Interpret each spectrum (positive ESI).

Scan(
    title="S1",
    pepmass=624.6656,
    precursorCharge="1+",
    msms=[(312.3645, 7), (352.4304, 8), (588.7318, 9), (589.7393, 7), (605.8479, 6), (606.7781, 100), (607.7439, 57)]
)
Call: The ion is C41H86NO2+. This scan alone may not settle the call. RT = 3789 s

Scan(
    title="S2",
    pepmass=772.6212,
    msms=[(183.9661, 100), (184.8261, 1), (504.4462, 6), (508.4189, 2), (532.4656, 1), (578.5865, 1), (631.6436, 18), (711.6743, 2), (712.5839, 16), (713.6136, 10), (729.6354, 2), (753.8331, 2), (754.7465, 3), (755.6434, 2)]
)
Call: Best ion formula, uncertain: C44H87NO7P+. This scan alone may not settle the call. Some main peaks are unassigned, so the spectrum may be mixed. RT = 3797 s

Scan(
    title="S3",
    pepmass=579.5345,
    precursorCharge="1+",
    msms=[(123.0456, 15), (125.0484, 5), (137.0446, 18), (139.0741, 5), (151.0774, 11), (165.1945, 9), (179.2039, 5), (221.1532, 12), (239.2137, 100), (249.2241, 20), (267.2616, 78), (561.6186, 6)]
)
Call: The ion is C37H71O4+. This scan alone may not settle the call. RT = 3800 s

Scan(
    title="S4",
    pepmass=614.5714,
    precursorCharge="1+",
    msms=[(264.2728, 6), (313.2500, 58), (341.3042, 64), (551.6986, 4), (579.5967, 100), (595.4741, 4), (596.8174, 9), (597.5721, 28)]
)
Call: Reads as inorganic or metal-containing ion. RT = 3801 s

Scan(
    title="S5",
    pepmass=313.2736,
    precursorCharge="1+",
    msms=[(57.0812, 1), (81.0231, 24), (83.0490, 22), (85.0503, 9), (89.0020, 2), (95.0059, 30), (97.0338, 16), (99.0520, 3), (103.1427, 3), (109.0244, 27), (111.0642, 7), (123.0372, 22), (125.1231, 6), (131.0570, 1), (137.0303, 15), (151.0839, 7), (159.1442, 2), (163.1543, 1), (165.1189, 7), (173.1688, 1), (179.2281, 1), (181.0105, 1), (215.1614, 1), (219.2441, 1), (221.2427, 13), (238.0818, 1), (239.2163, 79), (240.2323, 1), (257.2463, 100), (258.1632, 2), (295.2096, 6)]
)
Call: Best ion formula, uncertain: C19H37O3+. This scan alone may not settle the call. RT = 3801 s

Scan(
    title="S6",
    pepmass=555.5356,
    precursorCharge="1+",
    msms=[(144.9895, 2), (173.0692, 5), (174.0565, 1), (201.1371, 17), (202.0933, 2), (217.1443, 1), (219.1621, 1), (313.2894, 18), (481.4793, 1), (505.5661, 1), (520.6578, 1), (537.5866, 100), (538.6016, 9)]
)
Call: Best ion formula, uncertain: C35H71O4+. This scan alone may not settle the call. Some main peaks are unassigned, so the spectrum may be mixed. RT = 3802 s

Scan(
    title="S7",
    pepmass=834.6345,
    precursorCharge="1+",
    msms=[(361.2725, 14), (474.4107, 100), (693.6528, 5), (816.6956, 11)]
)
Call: The ion is C49H89NO7P+. This scan alone may not settle the call. RT = 3804 s

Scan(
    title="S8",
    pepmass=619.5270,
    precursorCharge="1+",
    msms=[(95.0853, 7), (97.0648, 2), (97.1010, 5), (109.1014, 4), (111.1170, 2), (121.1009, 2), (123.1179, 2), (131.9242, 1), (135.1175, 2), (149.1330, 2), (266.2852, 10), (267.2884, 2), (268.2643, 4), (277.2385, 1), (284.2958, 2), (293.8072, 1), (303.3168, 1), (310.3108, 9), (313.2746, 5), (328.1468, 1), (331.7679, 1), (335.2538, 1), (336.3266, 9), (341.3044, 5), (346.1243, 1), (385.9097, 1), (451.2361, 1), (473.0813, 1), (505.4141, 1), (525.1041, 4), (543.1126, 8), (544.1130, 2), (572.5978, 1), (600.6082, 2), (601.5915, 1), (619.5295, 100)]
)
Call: Best ion formula, uncertain: C37H72NaO5+. RT = 3806 s

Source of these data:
Species: Homo sapiens
Mass spectrometer: LTQ Orbitrap Velos
Sample: method: lipidomics, positive mode; time: 3 hours; material: Calu-3 2B4 cells; treatment: icMERS-CoV infection
Data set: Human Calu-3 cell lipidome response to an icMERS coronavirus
